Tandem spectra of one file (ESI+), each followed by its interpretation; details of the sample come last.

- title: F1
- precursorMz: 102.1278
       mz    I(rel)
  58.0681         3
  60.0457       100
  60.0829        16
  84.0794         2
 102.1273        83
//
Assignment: Best ion formula, uncertain: C6H16N+. Elutes at 474 s.

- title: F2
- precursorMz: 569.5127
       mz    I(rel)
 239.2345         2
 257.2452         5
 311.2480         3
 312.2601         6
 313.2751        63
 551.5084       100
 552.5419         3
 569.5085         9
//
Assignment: Best ion formula, uncertain: C35H69O5+. Another ion of the same compound would help confirm this. Elutes at 475 s.

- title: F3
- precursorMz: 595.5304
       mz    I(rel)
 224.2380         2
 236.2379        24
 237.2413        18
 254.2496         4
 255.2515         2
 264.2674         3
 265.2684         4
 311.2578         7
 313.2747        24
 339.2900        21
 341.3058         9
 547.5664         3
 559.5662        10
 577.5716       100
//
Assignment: Best ion formula, uncertain: C37H71O5+. Much of the strong signal is not assigned to this ion. Elutes at 480 s.

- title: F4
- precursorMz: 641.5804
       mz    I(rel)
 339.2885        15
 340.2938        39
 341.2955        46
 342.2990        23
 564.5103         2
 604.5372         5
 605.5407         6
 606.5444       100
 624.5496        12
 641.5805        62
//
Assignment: Mass differences fit NH3 to 624.5496, H2O + NH3 to 606.5444. Elutes at 484 s.

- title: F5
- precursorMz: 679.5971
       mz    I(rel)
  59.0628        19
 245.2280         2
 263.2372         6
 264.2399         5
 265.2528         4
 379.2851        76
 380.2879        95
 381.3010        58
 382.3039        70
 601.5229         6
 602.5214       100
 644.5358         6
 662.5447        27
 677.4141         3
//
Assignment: Best ion formula, uncertain: C41H79N2O5+. Another ion of the same compound would help confirm this. Elutes at 485 s.

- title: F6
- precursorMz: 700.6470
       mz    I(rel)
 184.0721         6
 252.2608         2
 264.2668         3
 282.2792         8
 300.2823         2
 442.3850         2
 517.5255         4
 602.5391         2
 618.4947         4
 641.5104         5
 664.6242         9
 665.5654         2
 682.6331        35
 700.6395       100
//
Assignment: Likely formula C42H85NO6 ([M+H]+, ion C42H86NO6+). (p = 0.78). Elutes at 485 s.
Annotated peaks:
m/z 184.0721 C9H12O4+•
m/z 264.2668 C18H34N+
m/z 282.2792 C18H36NO+
m/z 664.6242 C42H82NO4+ (loss of 2 H2O)
m/z 682.6331 C42H84NO5+ (loss of H2O)
m/z 700.6395 C42H86NO6+ (precursor)

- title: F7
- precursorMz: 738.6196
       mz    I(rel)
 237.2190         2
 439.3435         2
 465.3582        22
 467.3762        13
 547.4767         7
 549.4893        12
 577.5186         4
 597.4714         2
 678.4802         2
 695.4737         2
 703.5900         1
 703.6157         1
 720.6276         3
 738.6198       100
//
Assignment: Best ion formula, uncertain: C44H84NO7+. This scan alone may not settle the call. (p = 0.78). Elutes at 486 s.
Annotated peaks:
m/z 439.3435 C26H47O5+
m/z 465.3582 C28H49O5+
m/z 549.4893 C35H65O4+
m/z 577.5186 C37H69O4+
m/z 597.4714 C35H65O7+
m/z 703.5900 C44H79O6+ (loss of H2O + NH3)
m/z 738.6198 C44H84NO7+ (precursor)

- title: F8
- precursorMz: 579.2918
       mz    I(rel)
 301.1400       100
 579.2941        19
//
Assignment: Best ion formula, uncertain: C32H44NaO8+. (p = 0.64). Elutes at 489 s.
Annotated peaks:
m/z 301.1400 C16H22NaO4+
m/z 579.2941 C32H44NaO8+ (precursor)

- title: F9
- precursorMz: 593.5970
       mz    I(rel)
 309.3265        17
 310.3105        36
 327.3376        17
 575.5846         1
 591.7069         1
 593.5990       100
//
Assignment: Likely CCCCCCCCCCCCCCCCCC(=O)NCCNC(=O)CCCCCCCCCCCCCCCCC or a close isomer (C38H76N2O2, [M+H]+). Class: Fatty Acyls. (p = 0.75). Elutes at 493 s.
Annotated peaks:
m/z 309.3265 C20H41N2+
m/z 310.3105 C20H40NO+
m/z 327.3376 C20H43N2O+
m/z 593.5990 C38H77N2O2+ (precursor)
Structure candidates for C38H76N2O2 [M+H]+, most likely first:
CCCCCCCCCCCCCCCCCC(=O)NCCNC(=O)CCCCCCCCCCCCCCCCC (0.75)
other (0.25)

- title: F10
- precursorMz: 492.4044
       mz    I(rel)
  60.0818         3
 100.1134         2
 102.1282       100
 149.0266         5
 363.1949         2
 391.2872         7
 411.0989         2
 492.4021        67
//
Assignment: Best ion formula, uncertain: C30H54NO4+. (p = 0.81). Elutes at 498 s.

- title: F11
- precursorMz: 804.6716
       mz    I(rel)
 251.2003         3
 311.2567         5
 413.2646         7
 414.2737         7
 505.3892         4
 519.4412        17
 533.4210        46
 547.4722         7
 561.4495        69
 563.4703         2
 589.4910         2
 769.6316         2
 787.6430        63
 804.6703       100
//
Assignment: Best ion formula, uncertain: C49H90NO7+. Elutes at 498 s.
Annotated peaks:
m/z 251.2003 C16H27O2+
m/z 311.2567 C19H35O3+
m/z 414.2737 C26H38O4+•
m/z 505.3892 C31H53O5+
m/z 519.4412 C33H59O4+
m/z 533.4210 C33H57O5+
m/z 547.4722 C35H63O4+
m/z 561.4495 C35H61O5+
m/z 787.6430 C49H87O7+ (loss of NH3)
m/z 804.6703 C49H90NO7+ (precursor)

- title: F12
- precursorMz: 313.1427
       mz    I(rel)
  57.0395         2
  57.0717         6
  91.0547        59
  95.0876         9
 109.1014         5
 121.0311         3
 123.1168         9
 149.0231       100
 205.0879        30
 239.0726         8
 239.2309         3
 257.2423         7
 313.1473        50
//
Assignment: Fragments with one fitting formula: 123.1168 C9H15+, 91.0547 C7H7+. Often a marker: 91.0547 (benzyl or tropylium); isomers are possible. Elutes at 502 s.

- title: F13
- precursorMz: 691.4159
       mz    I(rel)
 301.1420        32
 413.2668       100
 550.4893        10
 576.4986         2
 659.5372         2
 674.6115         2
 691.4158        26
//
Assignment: Likely formula C40H60O8 ([M+Na]+, ion C40H60NaO8+). (p = 0.73). Elutes at 503 s.

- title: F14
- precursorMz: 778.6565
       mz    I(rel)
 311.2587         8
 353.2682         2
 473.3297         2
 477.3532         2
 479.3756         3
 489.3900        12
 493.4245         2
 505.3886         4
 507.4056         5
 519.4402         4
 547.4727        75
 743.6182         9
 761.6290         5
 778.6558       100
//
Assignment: Best ion formula, uncertain: C47H88NO7+. Elutes at 506 s.
Annotated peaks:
m/z 311.2587 C19H35O3+
m/z 489.3900 C31H53O4+
m/z 505.3886 C31H53O5+
m/z 507.4056 C31H55O5+
m/z 519.4402 C33H59O4+
m/z 547.4727 C35H63O4+
m/z 743.6182 C47H83O6+ (loss of H2O + NH3)
m/z 761.6290 C47H85O7+ (loss of NH3)
m/z 778.6558 C47H88NO7+ (precursor)

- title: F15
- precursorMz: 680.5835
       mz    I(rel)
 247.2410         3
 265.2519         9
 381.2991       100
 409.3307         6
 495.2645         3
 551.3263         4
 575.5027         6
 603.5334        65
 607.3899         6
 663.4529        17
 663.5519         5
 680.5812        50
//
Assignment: Best ion formula, uncertain: C41H78NO6+. Elutes at 508 s.
Annotated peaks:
m/z 265.2519 C18H33O+
m/z 381.2991 C23H41O4+
m/z 409.3307 C25H45O4+
m/z 575.5027 C37H67O4+
m/z 603.5334 C39H71O4+ (loss of C2H7NO2)
m/z 663.5519 C41H75O6+ (loss of NH3)
m/z 680.5812 C41H78NO6+ (precursor)

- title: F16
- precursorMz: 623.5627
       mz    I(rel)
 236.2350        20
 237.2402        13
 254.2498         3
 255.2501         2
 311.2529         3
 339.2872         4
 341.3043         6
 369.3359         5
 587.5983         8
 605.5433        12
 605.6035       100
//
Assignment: The ion is C39H75O5+. Much of the strong signal is not assigned to this ion. Elutes at 511 s.

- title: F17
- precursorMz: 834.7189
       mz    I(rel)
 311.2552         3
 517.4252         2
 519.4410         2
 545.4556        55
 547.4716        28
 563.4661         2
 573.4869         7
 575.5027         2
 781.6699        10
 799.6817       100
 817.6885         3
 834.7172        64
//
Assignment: Best ion formula, uncertain: C51H96NO7+. Elutes at 511 s.
Annotated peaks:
m/z 545.4556 C35H61O4+
m/z 547.4716 C35H63O4+
m/z 573.4869 C37H65O4+
m/z 781.6699 C51H89O5+ (loss of 2 H2O + NH3)
m/z 799.6817 C51H91O6+ (loss of H2O + NH3)
m/z 834.7172 C51H96NO7+ (precursor)

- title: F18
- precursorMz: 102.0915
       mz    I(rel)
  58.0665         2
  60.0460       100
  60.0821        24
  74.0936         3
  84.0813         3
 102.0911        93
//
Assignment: Best ion formula, uncertain: C5H12NO+. Elutes at 512 s.

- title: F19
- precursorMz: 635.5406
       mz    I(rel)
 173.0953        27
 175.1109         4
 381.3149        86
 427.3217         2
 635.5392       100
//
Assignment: Tentative formulas, best first: C43H71O3+ 0.76. Top candidate: [M+H]+ of C43H70O3. Under C43H71O3+: fragment formulas: 381.3149 C27H41O+, 175.1109 C12H15O+, 173.0953 C12H13O+. Elutes at 512 s.

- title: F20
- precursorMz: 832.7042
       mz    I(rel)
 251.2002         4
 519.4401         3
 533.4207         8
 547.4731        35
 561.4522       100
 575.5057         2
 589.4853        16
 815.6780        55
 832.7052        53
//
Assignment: Best ion formula, uncertain: C51H94NO7+. (p = 0.54). Elutes at 519 s.
Annotated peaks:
m/z 251.2002 C16H27O2+
m/z 533.4207 C33H57O5+
m/z 547.4731 C35H63O4+
m/z 561.4522 C35H61O5+
m/z 589.4853 C37H65O5+
m/z 815.6780 C51H91O7+ (loss of NH3)
m/z 832.7052 C51H94NO7+ (precursor)

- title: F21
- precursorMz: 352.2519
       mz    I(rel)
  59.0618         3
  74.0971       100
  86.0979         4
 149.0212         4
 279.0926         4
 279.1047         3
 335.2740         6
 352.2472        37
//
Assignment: Fragments with one fitting formula: 74.0971 C4H12N+. Tentative formulas, best first: C17H38NO4S+ 0.19. Elutes at 522 s.

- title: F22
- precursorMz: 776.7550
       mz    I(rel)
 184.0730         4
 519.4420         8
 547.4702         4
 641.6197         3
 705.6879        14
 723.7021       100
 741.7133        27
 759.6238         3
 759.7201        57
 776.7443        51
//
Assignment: Likely formula C50H94O4 ([M+NH4]+, ion C50H98NO4+). Class: Fatty Acyls. (p = 0.82). Elutes at 528 s.
Annotated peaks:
m/z 705.6879 C50H89O+ (loss of H9NO3)
m/z 723.7021 C50H91O2+ (loss of 2 H2O + NH3)
m/z 741.7133 C50H93O3+ (loss of H2O + NH3)
m/z 759.7201 C50H95O4+ (loss of NH3)
m/z 776.7443 C50H98NO4+ (precursor)
Structure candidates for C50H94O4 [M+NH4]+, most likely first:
32-[(9Z,12Z)-octadeca-9,12-dienoyl]oxydotriacontanoic acid, CCCCCC=CCC=CCCCCCCCC(=O)OCCCCCCCCCCCCCCCCCCCCCCCCCCCCCCCC(=O)O (0.18)
other (0.82)

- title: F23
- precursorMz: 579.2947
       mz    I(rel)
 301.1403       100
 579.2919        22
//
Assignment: Best ion formula, uncertain: C32H44NaO8+. (p = 0.81). Elutes at 531 s.
Annotated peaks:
m/z 301.1403 C16H22NaO4+
m/z 579.2919 C32H44NaO8+ (precursor)

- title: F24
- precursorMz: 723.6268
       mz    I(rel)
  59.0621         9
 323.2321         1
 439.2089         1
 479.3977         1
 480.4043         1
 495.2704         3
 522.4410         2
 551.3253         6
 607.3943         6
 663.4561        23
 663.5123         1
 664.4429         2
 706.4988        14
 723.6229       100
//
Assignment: Best ion formula, uncertain: C43H83N2O6+. Another ion of the same compound would help confirm this. Elutes at 532 s.

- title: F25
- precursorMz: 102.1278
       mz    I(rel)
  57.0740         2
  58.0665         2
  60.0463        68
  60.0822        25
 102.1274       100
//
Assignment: Best ion formula, uncertain: C6H16N+. Elutes at 532 s.

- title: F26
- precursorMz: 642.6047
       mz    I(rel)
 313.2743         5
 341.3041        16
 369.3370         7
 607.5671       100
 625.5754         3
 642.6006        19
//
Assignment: Best ion formula, uncertain: C39H80NO5+. Elutes at 533 s.
Annotated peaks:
m/z 313.2743 C19H37O3+
m/z 341.3041 C21H41O3+
m/z 369.3370 C23H45O3+
m/z 607.5671 C39H75O4+ (loss of H2O + NH3)
m/z 642.6006 C39H80NO5+ (precursor)

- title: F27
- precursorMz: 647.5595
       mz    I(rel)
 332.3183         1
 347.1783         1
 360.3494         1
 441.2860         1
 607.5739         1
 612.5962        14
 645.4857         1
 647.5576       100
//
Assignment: Best ion formula, uncertain: C39H76NaO5+. Elutes at 533 s.

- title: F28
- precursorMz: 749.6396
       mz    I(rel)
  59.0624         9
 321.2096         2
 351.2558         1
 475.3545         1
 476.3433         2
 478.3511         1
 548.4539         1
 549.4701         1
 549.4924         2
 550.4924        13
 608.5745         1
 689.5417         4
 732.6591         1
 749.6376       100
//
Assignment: The ion is C45H85N2O6+. Another ion of the same compound would help confirm this. Elutes at 534 s.

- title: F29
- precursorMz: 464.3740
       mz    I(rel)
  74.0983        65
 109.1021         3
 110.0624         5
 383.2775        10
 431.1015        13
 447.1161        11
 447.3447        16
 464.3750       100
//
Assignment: Best ion formula, uncertain: C28H50NO4+. This scan alone may not settle the call. Elutes at 535 s.

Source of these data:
Organism: Aedes albopictus
This injection: time: 11 days post-oviposition; treatment: short day photoperiod (8h light:16h dark), diapause; material: eggs; method: QTOF positive mode
Title: Metabolomics Workbench ST000722 - GNPS - Metabolomics of Diapause in Aedes albopictus
